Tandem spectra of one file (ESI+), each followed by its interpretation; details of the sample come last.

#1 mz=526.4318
tall [over 25%]: 57.0704 [C4H9+]	71.0859 [C5H11+]	89.0598	133.0862. medium [5 to 25%]: 85.1013 [C6H13+]	87.0448 [C4H7O2+]	177.1123	327.2011 [C14H31O8+ loss of C13H29N]. short [up to 5%]: 90.0639	134.0912	239.1524	328.2072	447.3541	509.4135.
Interpretation: Tentatively CCCCCCCCCCCCCOCCOCCOCCOCCOCCOCCOCCO or a related isomer (C27H56O8, [M+NH4]+). Retention 5.6 min.
Ranked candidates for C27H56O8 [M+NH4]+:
CCCCCCCCCCCCCOCCOCCOCCOCCOCCOCCOCCO: 69%
CC(C)CCCCCCCCCCOCCOCCOCCOCCOCCOCCOCCO: 4%
not listed: 27%

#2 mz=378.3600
tall [over 25%]: 57.0704 [C4H9+]	71.0858 [C5H11+]	85.1020 [C6H13+]	89.0597	133.0863	151.0971 [C6H15O4+]	195.1235. medium [5 to 25%]: 73.0293 [C3H5O2+]	134.0908	196.1283	335.2835. short [up to 5%]: 90.0637	107.9515	177.1133.
Interpretation: Tentatively 2-[2-(2-pentadecoxyethoxy)ethoxy]ethanol, CCCCCCCCCCCCCCCOCCOCCOCCO or a related isomer (C21H44O4, [M+NH4]+). Retention 5.6 min.
Ranked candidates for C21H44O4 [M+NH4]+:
2-[2-(2-pentadecoxyethoxy)ethoxy]ethanol, CCCCCCCCCCCCCCCOCCOCCOCCO: 68%
not listed: 32%

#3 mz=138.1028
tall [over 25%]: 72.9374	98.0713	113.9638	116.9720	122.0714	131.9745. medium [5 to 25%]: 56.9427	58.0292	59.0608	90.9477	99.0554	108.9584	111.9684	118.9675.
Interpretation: The ion is C7H12N3+. Much of the strong signal is not assigned to this ion. Retention 5.6 min.

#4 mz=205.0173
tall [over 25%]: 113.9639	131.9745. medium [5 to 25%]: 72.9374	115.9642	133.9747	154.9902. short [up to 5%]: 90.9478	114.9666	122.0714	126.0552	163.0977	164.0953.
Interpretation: Reads as inorganic or metal-containing ion. Retention 5.6 min.

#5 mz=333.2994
tall [over 25%]: 57.0704 [C4H9+]	71.0859 [C5H11+]	89.0598	151.0966 [C6H15O4+ loss of C13H26]. medium [5 to 25%]: 85.1013 [C6H13+]	107.0714 [C4H11O3+]	133.0876. short [up to 5%]: 81.0706	86.1048	109.1021	152.1019	286.8625	291.8669	309.8798.
Interpretation: Tentatively 2-[2-(2-tridecoxyethoxy)ethoxy]ethanol, CCCCCCCCCCCCCOCCOCCOCCO or a related isomer (C19H40O4, [M+H]+). Retention 5.6 min.
Ranked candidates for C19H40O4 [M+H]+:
2-[2-(2-tridecoxyethoxy)ethoxy]ethanol, CCCCCCCCCCCCCOCCOCCOCCO: 64%
2-[2-[2-(11-methyldodecoxy)ethoxy]ethoxy]ethanol, CC(C)CCCCCCCCCCOCCOCCOCCO: 4%
not listed: 32%

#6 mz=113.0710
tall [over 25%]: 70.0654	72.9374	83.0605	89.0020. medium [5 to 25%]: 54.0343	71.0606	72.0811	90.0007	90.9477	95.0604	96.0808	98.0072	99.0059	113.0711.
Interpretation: Tentative composition C5H9N2O+. This spectrum alone may not be enough to confirm it. Retention 5.6 min.

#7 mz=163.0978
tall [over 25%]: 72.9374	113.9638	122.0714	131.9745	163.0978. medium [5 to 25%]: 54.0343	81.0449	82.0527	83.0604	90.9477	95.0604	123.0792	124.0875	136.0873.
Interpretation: The ion is C8H11N4+. Much of the strong signal is not assigned to this ion. Retention 5.6 min.

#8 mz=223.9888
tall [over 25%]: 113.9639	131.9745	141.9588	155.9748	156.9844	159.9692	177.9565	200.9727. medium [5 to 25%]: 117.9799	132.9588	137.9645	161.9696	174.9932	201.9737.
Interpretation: Reads as inorganic or metal-containing ion. Retention 5.7 min.

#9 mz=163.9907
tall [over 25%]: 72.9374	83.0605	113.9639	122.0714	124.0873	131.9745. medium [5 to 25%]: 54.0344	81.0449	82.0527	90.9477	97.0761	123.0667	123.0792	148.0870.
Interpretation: Probably not a sample metabolite as such: iron adduct ion, FeC5H6N3+. A better scan would help confirm this. Retention 5.7 min.

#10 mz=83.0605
tall [over 25%]: 56.0500 [C3H6N+ loss of HCN]	83.0605 [C4H7N2+ (precursor)]. short [up to 5%]: 57.0533.
Interpretation: Ion C4H7N2+, likely [M+H]+ of C4H6N2; structure open. Retention 5.7 min.
Ranked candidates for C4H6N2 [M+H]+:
Fomepizole, Cc1cn[nH]c1: 39%
4-methylimidazole, Cc1cnc[nH]1: 9%
not listed: 52%

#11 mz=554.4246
tall [over 25%]: 57.0704 [C4H9+]	71.0858 [C5H11+]	73.0287 [C3H5O2+]	85.1013 [C6H13+]	87.0441 [C4H7O2+]	89.0598 [C4H9O2+]	133.0862 [C6H13O3+]. medium [5 to 25%]: 59.0499 [C3H7O+]	90.0640	117.0924	177.1148 [C11H15NO+•]	327.2014 [C14H31O8+]	447.3562. short [up to 5%]: 99.1180 [C7H15+].
Interpretation: Ion C28H60NO9+, likely [M+NH4]+ of C28H56O9; structure open. A better scan would help confirm this. Retention 5.7 min.
Ranked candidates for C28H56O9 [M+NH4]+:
CCCCCCCCCCCCCC(=O)OCCOCCOCCOCCOCCOCCOCCO: 21%
not listed: 79%

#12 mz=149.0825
tall [over 25%]: 67.0294 [C3H3N2+ loss of C4H6N2]. medium [5 to 25%]: 68.0498 [C4H6N+ loss of C3H3N3]	91.0543	107.0605 [C6H7N2+ loss of CH2N2]	108.0560 [C5H6N3+ loss of C2H3N]	108.0684 [C6H8N2+•]	109.0764 [C6H9N2+ loss of CN2]	110.0715 [C5H8N3+ loss of C2HN]	110.0837	111.0792	122.0714 [C6H8N3+ loss of HCN]	149.0822 [C7H9N4+ (precursor)]. short [up to 5%]: 81.0449 [C4H5N2+ loss of C3H4N2]	124.0872.
Interpretation: Ion C7H9N4+, likely [M+H]+ of C7H8N4; structure open. Retention 5.7 min.
Ranked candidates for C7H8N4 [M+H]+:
(2,6-dimethylpyrimidin-4-yl)cyanamide, Cc1cc(NC#N)nc(C)n1: 40%
(4,6-Dimethylpyrimidin-2-yl)cyanamide, Cc1cc(C)nc(NC#N)n1: 14%
5,7-dimethyl-[1,2,4]triazolo[1,5-a]pyrimidine, Cc1cc(C)n2ncnc2n1: 10%
not listed: 36%

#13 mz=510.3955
tall [over 25%]: 57.0704 [C4H9+]	71.0858 [C5H11+]	73.0287 [C3H5O2+]	85.1013 [C6H13+]	89.0598 [C4H9O2+]	133.0862 [C6H13O3+]	283.1747 [C12H27O7+]. medium [5 to 25%]: 87.0442 [C4H7O2+]	177.1126 [C8H17O4+]	447.3568	465.3870. short [up to 5%]: 134.0911	205.1104	284.1826.
Interpretation: Tentative composition C26H56NO8+. A better scan would help confirm this. Retention 5.7 min.
Ranked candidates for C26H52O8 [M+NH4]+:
CCCCCCCCCCCCCC(=O)OCCOCCOCCOCCOCCOCCO: 22%
not listed: 78%

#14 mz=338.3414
tall [over 25%]: 57.0704 [C4H9+]	69.0702 [C5H9+]	71.0858 [C5H11+]	81.0707 [C6H9+]	83.0857 [C6H11+]	95.0855 [C7H11+]	97.1012 [C7H13+]	109.1016 [C8H13+]	111.1170 [C8H15+]	121.1017 [C9H13+]	135.1186	303.3091	321.3142 [C22H41O+ loss of NH3]	338.3415 [C22H44NO+ (precursor)].
Interpretation: A weak lead: FA 22:1 amide, C22H43NO, [M+H]+. Retention 5.7 min.

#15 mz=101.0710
tall [over 25%]: 59.0608 [C2H7N2+ loss of C2H2O]. medium [5 to 25%]: 56.0500 [C3H6N+ loss of CH3NO]	60.0448 [C2H6NO+ loss of C2H3N]	101.0710 [C4H9N2O+ (precursor)]. short [up to 5%]: 58.0292	58.0530	58.0656	60.0642	72.0685	84.0809	85.0397.
Interpretation: Ion C4H9N2O+, likely [M+H]+ of C4H8N2O; structure open. Retention 5.7 min.
Ranked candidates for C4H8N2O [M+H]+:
N-(1-aminoethylidene)acetamide, CC(=O)N=C(C)N: 10%
N-(methyliminomethyl)acetamide, CN=CNC(C)=O: 5%
not listed: 85%

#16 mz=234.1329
tall [over 25%]: 57.0707 [C4H9+ loss of C7H7N5O]	73.0294	85.0765 [C4H9N2+ loss of C7H7N3O]	110.0725	112.0882	124.0883	149.0842 [C9H11NO+•]	151.1000 [C9H13NO+•]	164.9868	179.1091	188.0008	188.0951	192.1277. medium [5 to 25%]: 111.0928 [C6H11N2+ loss of C5H5N3O].
Interpretation: Tentative composition C11H16N5O+. This spectrum alone may not be enough to confirm it. Retention 5.7 min.

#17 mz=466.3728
tall [over 25%]: 57.0704 [C4H9+]	71.0858 [C5H11+]	73.0287 [C3H5O2+]	89.0598	133.0862	239.1489 [C10H23O6+]. medium [5 to 25%]: 85.1013 [C6H13+]	107.0714 [C4H11O3+]	134.0897	151.0970 [C6H15O4+]	177.1149	195.1259	240.1522	421.3526 [C23H49O6+ loss of CH3NO].
Interpretation: Ion C24H52NO7+, likely [M+NH4]+ of C24H48O7; structure open. A better scan would help confirm this. Retention 5.7 min.
Ranked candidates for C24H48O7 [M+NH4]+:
CCCCCCCCCCCCCC(=O)OCCOCCOCCOCCOCCO: 6%
CCCCCCCCCCCCCOCCOCCOCCOCCOCCOC=O (in silico): 5%
CCCCCCCCCCCCOCCOCCOCCOCCOCCOC(C)=O: 3%
not listed: 86%

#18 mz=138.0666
tall [over 25%]: 56.0500 [C3H6N+ loss of C3H2N2O]	97.0761	98.0713	116.9719	122.0714. medium [5 to 25%]: 58.0292 [C2H4NO+ loss of C4H4N2]	69.0450 [C3H5N2+ loss of C3H3NO]	95.0604 [C5H7N2+ loss of HNCO]	96.0556 [C4H6N3+ loss of C2H2O]	99.0553 [C4H7N2O+ loss of C2HN]	111.0553 [C5H7N2O+ loss of HCN]	113.9638	121.0761	138.0665 [C6H8N3O+ (precursor)].
Interpretation: Tentative composition C6H8N3O+. Retention 5.8 min.

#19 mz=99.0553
tall [over 25%]: 56.0500 [C3H6N+ loss of HNCO]	72.0446 [C3H6NO+ loss of HCN]	72.0685	82.0652	99.0553 [C4H7N2O+ (precursor)]. medium [5 to 25%]: 57.0452 [C2H5N2+ loss of C2H2O]	58.0292 [C2H4NO+ loss of C2H3N]	58.0530	58.0656	59.0608	72.0810	81.0449 [C4H5N2+ loss of H2O]	85.0397 [C3H5N2O+ loss of CH2]. short [up to 5%]: 55.0421.
Interpretation: Ion C4H7N2O+, likely [M+H]+ of C4H6N2O; structure open. Retention 5.8 min.

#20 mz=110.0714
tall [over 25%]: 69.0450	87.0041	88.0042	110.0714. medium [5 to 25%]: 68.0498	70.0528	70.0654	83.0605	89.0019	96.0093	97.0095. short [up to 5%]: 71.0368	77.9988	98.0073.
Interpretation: The ion is C5H8N3+. A better scan would help confirm this. Retention 5.8 min.

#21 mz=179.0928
tall [over 25%]: 95.0604 [C5H7N2+ loss of C3H4N2O]	137.0825 [C6H9N4+ loss of C2H2O]. medium [5 to 25%]: 68.0498 [C4H6N+ loss of C4H5N3O]	110.0714 [C5H8N3+ loss of C3H3NO]	120.0558 [C6H6N3+ loss of C2H5NO]	138.0865	179.0930 [C8H11N4O+ (precursor)]. short [up to 5%]: 96.0556	97.0761	111.9685	116.9720	136.0873	138.1022	161.0822.
Interpretation: Ion C8H11N4O+, likely [M+H]+ of C8H10N4O; structure open. Retention 5.9 min.

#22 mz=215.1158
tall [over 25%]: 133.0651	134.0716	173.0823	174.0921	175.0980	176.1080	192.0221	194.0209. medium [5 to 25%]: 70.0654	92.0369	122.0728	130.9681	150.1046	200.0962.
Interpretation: Fragments with one fitting formula: 70.0654 C4H8N+. Often a marker: 70.0654 (proline immonium); isomers are possible. Retention 5.9 min.

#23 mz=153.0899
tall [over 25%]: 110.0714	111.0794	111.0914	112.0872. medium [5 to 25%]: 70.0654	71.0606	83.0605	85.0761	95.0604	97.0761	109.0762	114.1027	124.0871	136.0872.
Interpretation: Precursor loses C2H2O to 111.0794. Fragments with one fitting formula: 111.0914 C6H11N2+, 109.0762 C6H9N2+, 97.0761 C5H9N2+, 95.0604 C5H7N2+, 85.0761 C4H9N2+, 83.0605 C4H7N2+. Retention 5.9 min.

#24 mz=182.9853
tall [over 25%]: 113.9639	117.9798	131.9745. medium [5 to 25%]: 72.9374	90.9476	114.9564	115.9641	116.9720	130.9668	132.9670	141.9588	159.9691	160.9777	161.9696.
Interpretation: Reads as inorganic or metal-containing ion. Retention 5.9 min.

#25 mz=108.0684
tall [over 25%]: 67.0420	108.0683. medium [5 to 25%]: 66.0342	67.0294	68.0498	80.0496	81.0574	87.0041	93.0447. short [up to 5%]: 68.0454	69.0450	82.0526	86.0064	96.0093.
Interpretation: Precursor loses HCN to 81.0574. Fragments with one fitting formula: 93.0447 C5H5N2+, 80.0496 C5H6N+, 69.0450 C3H5N2+, 68.0498 C4H6N+, 67.0294 C3H3N2+, 66.0342 C4H4N+. Retention 5.9 min.

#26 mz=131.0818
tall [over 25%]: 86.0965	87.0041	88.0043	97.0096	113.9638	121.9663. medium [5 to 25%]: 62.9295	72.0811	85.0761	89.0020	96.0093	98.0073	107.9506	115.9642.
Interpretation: The ion is C5H11N2O2+. A better scan would help confirm this. Much of the strong signal is not assigned to this ion. Retention 5.9 min.

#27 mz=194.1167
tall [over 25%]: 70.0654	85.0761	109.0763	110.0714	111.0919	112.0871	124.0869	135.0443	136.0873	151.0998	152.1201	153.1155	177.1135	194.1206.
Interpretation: Precursor loses C3H9N to 135.0443. Fragments with one fitting formula: 85.0761 C4H9N2+, 70.0654 C4H8N+. Often a marker: 70.0654 (proline immonium); isomers are possible. Retention 5.9 min.

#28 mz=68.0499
tall [over 25%]: 68.0498 [C4H6N+ (precursor)]. short [up to 5%]: 52.0187 [C3H2N+ loss of CH4]	66.0342.
Interpretation: Ion C4H6N+, likely [M+H]+ of C4H5N; structure open. Retention 5.9 min.
Ranked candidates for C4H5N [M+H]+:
Pyrrole, c1cc[nH]c1: 24%
not listed: 76%

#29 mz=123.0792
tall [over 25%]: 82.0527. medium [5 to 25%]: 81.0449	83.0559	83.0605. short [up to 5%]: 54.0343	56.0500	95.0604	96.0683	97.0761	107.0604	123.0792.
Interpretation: Fragments with one fitting formula: 83.0605 C4H7N2+, 81.0449 C4H5N2+. Retention 5.9 min.

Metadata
Instrument: Q-Exactive
Sample metadata: run type: blank
Dataset: Mouse Fecal Metabolites
MassIVE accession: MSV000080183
